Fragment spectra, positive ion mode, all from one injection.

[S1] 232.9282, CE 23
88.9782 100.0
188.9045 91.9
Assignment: Best ion formula, uncertain: C5H3ClNaO5S+. This ion alone may not settle the call. Estimated probability 0.82. The spectrum may be mixed. Retention time: 8 s.
Annotated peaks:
- 88.9782 C3H2ClO+

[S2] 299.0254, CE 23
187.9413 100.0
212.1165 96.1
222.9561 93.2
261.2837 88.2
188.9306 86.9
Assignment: Reads as inorganic or metal-containing ion. Estimated probability 0.65. The spectrum may be mixed. Retention time: 20 s.

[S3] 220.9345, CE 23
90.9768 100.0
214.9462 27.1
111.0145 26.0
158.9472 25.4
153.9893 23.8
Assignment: Reads as inorganic or metal-containing ion. Estimated probability 0.65. The spectrum may be mixed. Retention time: 20 s.

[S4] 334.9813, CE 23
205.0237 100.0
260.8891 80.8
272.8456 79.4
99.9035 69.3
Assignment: Reads as inorganic or metal-containing ion. Estimated probability 0.65. Retention time: 30 s.

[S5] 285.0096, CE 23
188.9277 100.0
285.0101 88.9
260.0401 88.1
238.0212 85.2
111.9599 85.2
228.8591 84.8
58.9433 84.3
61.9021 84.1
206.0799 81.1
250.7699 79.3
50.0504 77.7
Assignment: Reads as inorganic or metal-containing ion. Estimated probability 0.65. Retention time: 39 s.

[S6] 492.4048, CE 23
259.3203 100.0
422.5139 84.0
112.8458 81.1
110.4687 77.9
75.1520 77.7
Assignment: Best ion formula, uncertain: C30H54NO4+. This scan alone may not settle the call. Much of the strong signal is not assigned to this ion. Retention time: 40 s.

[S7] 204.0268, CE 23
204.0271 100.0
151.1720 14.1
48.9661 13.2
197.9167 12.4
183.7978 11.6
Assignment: Reads as inorganic or metal-containing ion. Estimated probability 0.65. The spectrum may be mixed. Retention time: 44 s.

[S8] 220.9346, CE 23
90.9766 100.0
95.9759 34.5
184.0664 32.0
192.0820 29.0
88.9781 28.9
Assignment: Reads as inorganic or metal-containing ion. Estimated probability 0.65. The spectrum may be mixed. Retention time: 55 s.

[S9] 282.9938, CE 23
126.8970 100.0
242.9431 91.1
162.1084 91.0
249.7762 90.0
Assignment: Reads as inorganic or metal-containing ion. Estimated probability 0.65. The spectrum may be mixed. Retention time: 63 s.

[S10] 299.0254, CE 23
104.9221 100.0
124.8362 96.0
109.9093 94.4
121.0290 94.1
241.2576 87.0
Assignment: Reads as inorganic or metal-containing ion. Estimated probability 0.65. The spectrum may be mixed. Retention time: 64 s.

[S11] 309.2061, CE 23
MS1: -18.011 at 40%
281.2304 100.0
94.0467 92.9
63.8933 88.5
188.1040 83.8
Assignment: Best ion formula, uncertain: C18H29O4+. Much of the strong signal is not assigned to this ion. Retention time: 64 s.

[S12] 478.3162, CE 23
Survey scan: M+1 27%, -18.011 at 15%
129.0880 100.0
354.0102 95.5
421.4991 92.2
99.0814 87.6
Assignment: Best ion formula, uncertain: C27H44NO6+. Much of the strong signal is not assigned to this ion. Retention time: 70 s.

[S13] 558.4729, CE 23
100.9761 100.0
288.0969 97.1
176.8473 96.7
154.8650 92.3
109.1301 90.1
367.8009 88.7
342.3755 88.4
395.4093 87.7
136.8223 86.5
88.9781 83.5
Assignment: Best ion formula, uncertain: C32H64NO6+. This scan alone may not settle the call. Much of the strong signal is not assigned to this ion. Retention time: 71 s.

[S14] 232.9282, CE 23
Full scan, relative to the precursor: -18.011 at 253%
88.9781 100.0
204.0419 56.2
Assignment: Best ion formula, uncertain: C5H3ClNaO5S+. This ion alone may not settle the call. Estimated probability 0.66. Retention time: 77 s.
Annotated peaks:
- 88.9781 C3H2ClO+

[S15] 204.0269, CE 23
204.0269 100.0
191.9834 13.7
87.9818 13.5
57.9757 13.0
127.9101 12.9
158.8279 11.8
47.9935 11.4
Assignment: Reads as inorganic or metal-containing ion. Estimated probability 0.65. Retention time: 78 s.

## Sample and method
Sample origin: Homo sapiens
Mass spectrometer: Thermo Orbitrap Exploris 240
Study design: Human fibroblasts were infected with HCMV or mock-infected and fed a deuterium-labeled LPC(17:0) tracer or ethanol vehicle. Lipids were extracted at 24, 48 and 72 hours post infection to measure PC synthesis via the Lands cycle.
Treatment: mock infection
Time: 24 hours post infection
Strain: HFF-hTERT fibroblasts
Material: cultured fibroblast cells
Sample metadata: infection status: Uninfected
Dataset: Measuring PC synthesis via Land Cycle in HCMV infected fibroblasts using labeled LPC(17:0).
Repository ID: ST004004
